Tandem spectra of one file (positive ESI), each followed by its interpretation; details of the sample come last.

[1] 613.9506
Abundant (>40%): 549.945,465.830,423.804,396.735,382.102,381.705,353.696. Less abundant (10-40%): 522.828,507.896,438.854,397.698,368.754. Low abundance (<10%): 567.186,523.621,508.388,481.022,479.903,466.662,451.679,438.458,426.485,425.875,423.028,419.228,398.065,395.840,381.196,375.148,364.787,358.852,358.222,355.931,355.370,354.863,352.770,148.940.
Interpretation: Reads as inorganic or metal-containing ion. RT 3087 s.

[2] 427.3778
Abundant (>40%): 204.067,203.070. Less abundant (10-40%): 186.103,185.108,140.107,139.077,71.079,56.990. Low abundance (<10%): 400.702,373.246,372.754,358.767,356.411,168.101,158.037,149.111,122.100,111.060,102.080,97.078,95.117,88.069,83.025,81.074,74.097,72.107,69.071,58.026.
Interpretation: Ion formula probably C26H51O4+. Much of the strong signal is not assigned to this ion. RT 3088 s.

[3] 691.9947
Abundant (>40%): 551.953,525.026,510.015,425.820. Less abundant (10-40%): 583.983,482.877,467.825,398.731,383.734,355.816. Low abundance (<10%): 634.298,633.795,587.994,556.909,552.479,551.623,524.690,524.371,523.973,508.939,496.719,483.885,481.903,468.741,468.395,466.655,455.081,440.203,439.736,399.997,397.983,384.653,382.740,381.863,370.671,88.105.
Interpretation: Reads as inorganic or metal-containing ion. RT 3089 s.

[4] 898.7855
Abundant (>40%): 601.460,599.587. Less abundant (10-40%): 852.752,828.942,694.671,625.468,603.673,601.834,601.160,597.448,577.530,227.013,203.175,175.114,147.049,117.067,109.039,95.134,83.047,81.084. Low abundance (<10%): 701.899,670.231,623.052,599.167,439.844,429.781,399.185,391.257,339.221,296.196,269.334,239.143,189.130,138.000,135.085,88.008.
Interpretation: Ion formula probably C57H104NO6+. Much of the strong signal is not assigned to this ion. RT 3089 s.

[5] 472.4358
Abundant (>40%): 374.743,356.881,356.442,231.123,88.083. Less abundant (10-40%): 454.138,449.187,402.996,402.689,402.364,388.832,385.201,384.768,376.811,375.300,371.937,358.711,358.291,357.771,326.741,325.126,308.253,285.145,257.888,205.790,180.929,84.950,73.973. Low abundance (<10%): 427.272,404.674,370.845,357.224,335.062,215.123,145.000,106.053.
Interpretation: Ion formula probably C28H58NO4+. This scan alone may not settle the call. Much of the strong signal is not assigned to this ion. RT 3089 s.

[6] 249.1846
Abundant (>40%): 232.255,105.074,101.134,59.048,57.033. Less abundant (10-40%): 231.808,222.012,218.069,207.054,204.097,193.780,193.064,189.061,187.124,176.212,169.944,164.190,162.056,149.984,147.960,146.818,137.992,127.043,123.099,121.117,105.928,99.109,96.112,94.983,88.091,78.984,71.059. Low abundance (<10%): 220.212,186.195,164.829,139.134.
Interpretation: Ion formula probably C16H25O2+. Much of the strong signal is not assigned to this ion. RT 3089 s.

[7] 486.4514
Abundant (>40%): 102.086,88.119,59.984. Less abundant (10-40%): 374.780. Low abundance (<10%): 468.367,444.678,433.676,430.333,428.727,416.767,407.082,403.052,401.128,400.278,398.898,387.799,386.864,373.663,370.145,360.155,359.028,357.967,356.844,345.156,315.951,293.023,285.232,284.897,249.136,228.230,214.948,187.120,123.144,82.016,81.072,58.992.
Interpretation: Ion formula probably C29H60NO4+. Much of the strong signal is not assigned to this ion. RT 3089 s.

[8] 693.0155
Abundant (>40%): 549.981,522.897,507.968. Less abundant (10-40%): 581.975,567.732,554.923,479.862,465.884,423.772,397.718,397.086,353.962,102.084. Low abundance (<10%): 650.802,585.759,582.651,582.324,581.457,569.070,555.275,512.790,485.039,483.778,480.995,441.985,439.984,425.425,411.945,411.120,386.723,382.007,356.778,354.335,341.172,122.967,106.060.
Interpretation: Reads as inorganic or metal-containing ion. RT 3091 s.

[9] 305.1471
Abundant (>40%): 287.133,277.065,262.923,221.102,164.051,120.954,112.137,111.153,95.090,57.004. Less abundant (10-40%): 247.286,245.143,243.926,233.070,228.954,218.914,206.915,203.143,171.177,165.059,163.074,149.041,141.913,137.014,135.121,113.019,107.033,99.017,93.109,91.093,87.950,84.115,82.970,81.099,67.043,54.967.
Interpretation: Ion formula probably C14H22N2NaO4+. This ion alone may not settle the call. Much of the strong signal is not assigned to this ion. RT 3091 s.

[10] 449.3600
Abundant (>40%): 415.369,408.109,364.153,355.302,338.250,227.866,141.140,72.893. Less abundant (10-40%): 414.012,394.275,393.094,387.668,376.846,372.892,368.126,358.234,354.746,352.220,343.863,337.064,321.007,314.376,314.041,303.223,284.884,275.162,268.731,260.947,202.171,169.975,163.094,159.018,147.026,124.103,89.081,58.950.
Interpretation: Composition C26H50NaO4+; not identified further. This ion alone may not settle the call. Much of the strong signal is not assigned to this ion. RT 3092 s.

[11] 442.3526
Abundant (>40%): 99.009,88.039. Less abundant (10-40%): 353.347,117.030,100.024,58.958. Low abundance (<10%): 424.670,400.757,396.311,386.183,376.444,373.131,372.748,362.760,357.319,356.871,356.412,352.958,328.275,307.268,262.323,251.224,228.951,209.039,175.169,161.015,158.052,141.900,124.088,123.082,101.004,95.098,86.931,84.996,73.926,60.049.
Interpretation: Ion formula probably C25H48NO5+. RT 3092 s.

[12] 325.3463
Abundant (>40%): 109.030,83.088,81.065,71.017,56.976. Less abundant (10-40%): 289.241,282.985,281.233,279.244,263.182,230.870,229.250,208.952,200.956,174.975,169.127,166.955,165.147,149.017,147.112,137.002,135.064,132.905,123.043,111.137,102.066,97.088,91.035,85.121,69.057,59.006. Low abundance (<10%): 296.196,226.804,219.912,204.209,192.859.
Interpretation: Formula: undetermined. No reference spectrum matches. RT 3093 s.

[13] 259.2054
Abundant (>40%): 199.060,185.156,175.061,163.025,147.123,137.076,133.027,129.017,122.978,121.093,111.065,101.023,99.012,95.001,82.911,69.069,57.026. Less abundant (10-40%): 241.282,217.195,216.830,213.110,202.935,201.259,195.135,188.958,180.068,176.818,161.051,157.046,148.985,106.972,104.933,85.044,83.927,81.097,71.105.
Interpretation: Neutral losses: C2H2O to 217.195. Formula: undetermined. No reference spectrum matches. RT 3093 s.

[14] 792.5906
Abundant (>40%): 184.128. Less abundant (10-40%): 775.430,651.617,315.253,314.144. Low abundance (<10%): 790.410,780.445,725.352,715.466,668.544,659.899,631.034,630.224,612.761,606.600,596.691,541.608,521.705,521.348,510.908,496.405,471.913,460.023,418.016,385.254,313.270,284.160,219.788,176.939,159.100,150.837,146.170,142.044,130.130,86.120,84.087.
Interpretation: Ion formula probably C46H83NO7P+. Much of the strong signal is not assigned to this ion. RT 3093 s.

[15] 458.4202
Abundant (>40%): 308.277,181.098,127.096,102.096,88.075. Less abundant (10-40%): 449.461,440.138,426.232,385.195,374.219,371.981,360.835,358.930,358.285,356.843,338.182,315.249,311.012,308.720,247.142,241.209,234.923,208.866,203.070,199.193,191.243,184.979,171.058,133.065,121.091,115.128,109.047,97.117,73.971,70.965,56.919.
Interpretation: Ion formula probably C27H56NO4+. Much of the strong signal is not assigned to this ion. RT 3093 s.

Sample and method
Species: Homo sapiens
Instrument: Orbitrap Eclipse
Preparation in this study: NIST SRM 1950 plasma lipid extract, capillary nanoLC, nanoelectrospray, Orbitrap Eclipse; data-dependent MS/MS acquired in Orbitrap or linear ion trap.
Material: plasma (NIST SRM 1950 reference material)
Method: MS/MS in quadrupole linear ion trap
Data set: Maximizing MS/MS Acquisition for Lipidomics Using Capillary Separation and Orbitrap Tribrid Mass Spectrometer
